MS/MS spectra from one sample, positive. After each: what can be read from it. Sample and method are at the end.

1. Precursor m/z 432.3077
[91.0481,6],[93.0699,4] C7H9+,[105.0694,10] C8H9+,[107.0845,7] C8H11+,[109.0978,6],[119.0823,3],[120.0947,3],[121.0982,6],[133.0999,5] C10H13+,[145.1014,3] C11H13+,[277.2073,3],[279.2182,5],[291.1802,4],[296.2952,12] C19H38NO+,[321.2628,7],[322.2567,6],[332.2208,3] C20H30NO3+,[339.2612,32],[340.2745,5],[341.2725,5],[357.2908,5],[396.2721,3],[397.2455,3],[413.2932,3],[414.2996,46] C26H40NO3+ loss of H2O,[414.4615,3],[415.2973,13],[432.3117,100] precursor
Tentative composition C26H42NO4+. Estimated probability 0.89. Retention time: 1272 s.

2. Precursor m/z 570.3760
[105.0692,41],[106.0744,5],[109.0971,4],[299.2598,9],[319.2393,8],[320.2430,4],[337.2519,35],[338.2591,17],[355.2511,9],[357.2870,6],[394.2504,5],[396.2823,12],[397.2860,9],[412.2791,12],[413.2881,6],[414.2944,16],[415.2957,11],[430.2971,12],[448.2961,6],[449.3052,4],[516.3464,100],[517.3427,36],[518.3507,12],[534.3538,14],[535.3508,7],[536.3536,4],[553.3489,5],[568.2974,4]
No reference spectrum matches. Candidate ion formulas, none certain: C32H53NNaO6+ (97% of fragment height). Losses from the precursor: 2 H2O to 534.3538, 3 H2O to 516.3464. Retention time: 1220 s.

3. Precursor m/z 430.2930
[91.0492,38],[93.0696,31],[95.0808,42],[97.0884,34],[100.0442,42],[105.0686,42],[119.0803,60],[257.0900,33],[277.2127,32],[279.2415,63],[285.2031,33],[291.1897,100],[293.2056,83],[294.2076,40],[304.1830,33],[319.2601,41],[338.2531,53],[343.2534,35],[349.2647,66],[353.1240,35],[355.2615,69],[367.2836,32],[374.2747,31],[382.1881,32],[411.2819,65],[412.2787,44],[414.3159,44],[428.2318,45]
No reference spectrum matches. No formula scored well. Losses from the precursor: H2O to 412.2787, C2H5NO2 to 355.2615. Retention time: 1252 s.

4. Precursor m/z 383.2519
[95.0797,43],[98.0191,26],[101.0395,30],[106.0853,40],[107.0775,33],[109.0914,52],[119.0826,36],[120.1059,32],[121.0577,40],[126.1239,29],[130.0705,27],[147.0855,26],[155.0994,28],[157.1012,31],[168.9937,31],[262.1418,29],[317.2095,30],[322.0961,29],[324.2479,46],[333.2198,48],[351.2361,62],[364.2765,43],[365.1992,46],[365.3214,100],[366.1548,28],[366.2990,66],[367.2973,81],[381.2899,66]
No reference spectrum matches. No formula scored well. Small ions: 106.0853 C4H12NO2+. Retention time: 1277 s.

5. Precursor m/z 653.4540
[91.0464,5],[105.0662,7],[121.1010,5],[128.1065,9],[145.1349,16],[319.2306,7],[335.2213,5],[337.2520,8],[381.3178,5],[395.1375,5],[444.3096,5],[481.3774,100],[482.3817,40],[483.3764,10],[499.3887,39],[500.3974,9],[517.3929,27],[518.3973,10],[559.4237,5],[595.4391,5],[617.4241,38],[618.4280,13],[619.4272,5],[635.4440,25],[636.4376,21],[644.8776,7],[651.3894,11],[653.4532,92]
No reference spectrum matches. Candidate ion formulas, none certain: C39H61N2O6+ (78% of fragment height). Losses from the precursor: H2O to 635.4440. Small ions: 121.1010 C9H13+. Retention time: 1270 s.

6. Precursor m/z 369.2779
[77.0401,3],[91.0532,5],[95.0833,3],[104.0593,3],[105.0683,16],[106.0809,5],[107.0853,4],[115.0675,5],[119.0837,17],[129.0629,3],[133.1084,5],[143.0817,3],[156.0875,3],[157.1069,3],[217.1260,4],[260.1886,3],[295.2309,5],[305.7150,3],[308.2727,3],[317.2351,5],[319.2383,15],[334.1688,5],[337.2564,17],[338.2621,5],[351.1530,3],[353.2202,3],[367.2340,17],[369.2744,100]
Ion formula C25H37O2+; adduct and structure open. This ion alone may not settle the call. Retention time: 1227 s.

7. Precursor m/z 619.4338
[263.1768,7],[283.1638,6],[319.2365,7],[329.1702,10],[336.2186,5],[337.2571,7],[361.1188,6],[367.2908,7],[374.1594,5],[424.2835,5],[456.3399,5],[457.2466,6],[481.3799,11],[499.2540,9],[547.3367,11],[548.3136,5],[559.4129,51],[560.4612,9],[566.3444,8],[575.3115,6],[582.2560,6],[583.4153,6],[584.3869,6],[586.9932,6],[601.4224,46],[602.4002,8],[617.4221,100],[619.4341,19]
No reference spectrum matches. No formula scored well. Losses from the precursor: H2O to 601.4224, C2H4O2 to 559.4129. Retention time: 1275 s.

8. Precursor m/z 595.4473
[91.0489,4] C2H7N2O2+,[105.0670,4] C3H9N2O2+,[107.0832,3],[119.0861,3],[121.0983,3],[321.2496,2],[339.2620,6] C19H35N2O3+,[458.3266,2],[541.4135,3],[557.4098,4],[558.4047,4],[559.4240,98] C37H55N2O2+ loss of 2 H2O,[560.4244,46],[561.4265,14],[575.4166,11],[576.4220,5],[577.4362,100] C37H57N2O3+ loss of H2O,[578.4365,47],[579.4429,8],[593.4271,10],[595.4485,44] precursor
C37H59N2O4+; most likely C37H58N2O4 as [M+H]+. No structure assigned. Estimated probability 0.89. Retention time: 1267 s.
Ranked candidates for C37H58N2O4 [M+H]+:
- CC(CCC(=O)NCCCCCNC(=O)Cc1ccccc1)C1CCC2C3CCC4CC(O)CCC4(C)C3CC(O)C12C (in silico) (0.14)
- not listed (0.86)

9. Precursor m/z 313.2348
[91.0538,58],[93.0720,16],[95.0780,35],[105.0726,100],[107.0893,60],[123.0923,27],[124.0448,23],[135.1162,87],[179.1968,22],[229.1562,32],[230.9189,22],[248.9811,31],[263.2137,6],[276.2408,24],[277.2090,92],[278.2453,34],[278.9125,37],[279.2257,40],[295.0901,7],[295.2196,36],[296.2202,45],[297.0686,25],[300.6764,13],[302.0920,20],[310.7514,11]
Tentative composition C18H33O4+. This spectrum alone may not be enough to confirm it. Retention time: 1293 s.

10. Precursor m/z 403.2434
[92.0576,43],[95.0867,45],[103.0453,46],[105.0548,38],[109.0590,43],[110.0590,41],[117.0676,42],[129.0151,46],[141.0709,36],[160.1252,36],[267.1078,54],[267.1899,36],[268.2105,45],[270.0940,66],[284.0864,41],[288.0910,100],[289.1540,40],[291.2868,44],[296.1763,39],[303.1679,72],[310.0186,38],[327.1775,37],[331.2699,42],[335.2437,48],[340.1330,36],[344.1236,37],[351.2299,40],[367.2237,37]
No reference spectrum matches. No formula scored well. Losses from the precursor: 2 H2O to 367.2237. Small ions: 95.0867 C7H11+. Retention time: 1305 s.

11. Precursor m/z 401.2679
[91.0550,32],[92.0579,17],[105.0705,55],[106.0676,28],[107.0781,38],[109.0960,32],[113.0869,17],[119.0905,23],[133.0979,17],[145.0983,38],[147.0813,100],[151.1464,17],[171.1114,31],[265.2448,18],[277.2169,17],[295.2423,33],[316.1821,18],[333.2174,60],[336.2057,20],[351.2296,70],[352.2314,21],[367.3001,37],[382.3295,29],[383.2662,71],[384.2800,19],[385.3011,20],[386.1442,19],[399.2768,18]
Tentative composition C25H37O4+. Much of the strong signal is not assigned to this ion. Retention time: 1274 s.

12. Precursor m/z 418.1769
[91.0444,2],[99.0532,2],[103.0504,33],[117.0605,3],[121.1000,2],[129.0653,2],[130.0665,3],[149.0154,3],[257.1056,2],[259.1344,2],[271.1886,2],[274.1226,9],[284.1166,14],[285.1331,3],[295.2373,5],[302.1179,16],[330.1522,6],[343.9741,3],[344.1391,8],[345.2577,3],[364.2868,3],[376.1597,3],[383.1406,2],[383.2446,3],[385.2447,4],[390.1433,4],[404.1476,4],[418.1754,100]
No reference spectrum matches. No formula scored well. Losses from the precursor: C2H4 to 390.1433. Retention time: 1262 s.

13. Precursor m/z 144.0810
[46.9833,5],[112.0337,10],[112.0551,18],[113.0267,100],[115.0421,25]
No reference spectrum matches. Candidate ion formulas, none certain: C10H10N+ (61% of fragment height). Retention time: 1259 s.

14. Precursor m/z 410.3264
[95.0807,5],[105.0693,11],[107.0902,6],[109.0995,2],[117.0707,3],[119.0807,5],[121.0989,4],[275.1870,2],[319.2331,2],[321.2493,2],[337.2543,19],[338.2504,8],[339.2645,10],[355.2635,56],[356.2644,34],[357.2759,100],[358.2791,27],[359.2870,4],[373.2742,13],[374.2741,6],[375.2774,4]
Tentative composition C24H44NO4+. A better scan would help confirm this. Much of the strong signal is not assigned to this ion. Retention time: 1230 s.

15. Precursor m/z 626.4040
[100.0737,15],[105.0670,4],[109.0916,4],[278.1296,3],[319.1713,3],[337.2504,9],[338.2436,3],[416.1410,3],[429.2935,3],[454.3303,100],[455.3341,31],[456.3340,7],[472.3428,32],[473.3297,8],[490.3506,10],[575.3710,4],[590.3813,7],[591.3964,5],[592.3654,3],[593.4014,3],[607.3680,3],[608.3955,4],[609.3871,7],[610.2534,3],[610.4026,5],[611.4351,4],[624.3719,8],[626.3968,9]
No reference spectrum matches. Candidate ion formulas, none certain: C37H56NO7+ (75% of fragment height). If right, neutral C37H55NO7, [M+H]+. If C37H56NO7+: assigned ions: 608.3955 C37H54NO6+, 590.3813 C37H52NO5+, 490.3506 C29H48NO5+, 472.3428 C29H46NO4+, 454.3303 C29H44NO3+, 337.2504 C24H33O+, 100.0737 C5H10NO+. Retention time: 1289 s.

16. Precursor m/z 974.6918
[263.1579,8],[283.1985,7],[300.0771,12],[353.2481,50],[354.2505,32] C16H36NO7+,[371.2572,82] C24H35O3+,[372.2562,43],[389.2725,10],[401.2571,9],[422.2650,11] C27H36NO3+,[443.3140,18] C28H43O4+,[461.2437,9] C33H33O2+,[467.2134,8],[473.2888,19],[479.3364,100] C28H47O6+,[480.3358,23],[496.3696,20],[497.3112,12] C27H45O8+,[499.2148,9],[501.3091,34],[517.2003,8],[526.3041,9],[531.2462,9],[540.2828,10] C27H42NO10+,[827.4747,8],[958.6617,30] C55H92NO12+ loss of CH4,[959.6557,9],[960.6450,8]
Tentative composition C56H96NO12+. This ion alone may not settle the call. Estimated probability 0.74. Retention time: 1301 s.

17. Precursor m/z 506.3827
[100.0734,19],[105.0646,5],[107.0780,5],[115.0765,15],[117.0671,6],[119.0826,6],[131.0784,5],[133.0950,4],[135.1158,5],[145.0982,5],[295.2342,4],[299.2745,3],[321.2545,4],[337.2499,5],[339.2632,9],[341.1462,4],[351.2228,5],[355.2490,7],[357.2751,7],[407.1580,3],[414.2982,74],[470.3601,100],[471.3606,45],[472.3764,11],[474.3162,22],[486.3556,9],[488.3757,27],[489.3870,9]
C30H52NO5+; most likely C30H51NO5 as [M+H]+. No structure assigned. Retention time: 1247 s.

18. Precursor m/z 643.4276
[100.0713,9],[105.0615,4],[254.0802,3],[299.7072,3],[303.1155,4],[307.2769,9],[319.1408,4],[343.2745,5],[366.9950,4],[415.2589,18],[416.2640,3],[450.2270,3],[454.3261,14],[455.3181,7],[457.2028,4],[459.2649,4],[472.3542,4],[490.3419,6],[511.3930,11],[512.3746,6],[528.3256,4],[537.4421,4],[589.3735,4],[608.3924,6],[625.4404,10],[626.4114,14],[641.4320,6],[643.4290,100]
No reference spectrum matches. No formula scored well. Losses from the precursor: H2O + NH3 to 608.3924. Retention time: 1283 s.

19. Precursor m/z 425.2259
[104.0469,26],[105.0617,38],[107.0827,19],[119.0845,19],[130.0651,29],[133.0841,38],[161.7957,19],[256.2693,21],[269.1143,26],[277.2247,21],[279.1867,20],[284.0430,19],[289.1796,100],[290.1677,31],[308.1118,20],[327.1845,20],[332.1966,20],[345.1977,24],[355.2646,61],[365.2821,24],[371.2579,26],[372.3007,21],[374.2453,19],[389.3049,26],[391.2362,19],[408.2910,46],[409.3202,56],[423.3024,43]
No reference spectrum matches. No formula scored well. Losses from the precursor: H2S to 391.2362. Small ions: 130.0651 C9H8N+. Commonly read as 130.0651 (indole methylene), though other structures fit. Retention time: 1304 s.

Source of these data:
Organism or sample type: Bacteria (unidentified marine isolate)
Instrument: micrOTOF-Q II
Preparation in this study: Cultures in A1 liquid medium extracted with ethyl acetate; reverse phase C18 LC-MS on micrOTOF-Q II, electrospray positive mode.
Material: bacterial culture extract
Insecticidal activity class: C
Extract: ethyl acetate
Method: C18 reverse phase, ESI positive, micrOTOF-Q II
Medium: A1 liquid medium
Project: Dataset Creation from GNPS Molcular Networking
Keywords: Marine, Bacteria
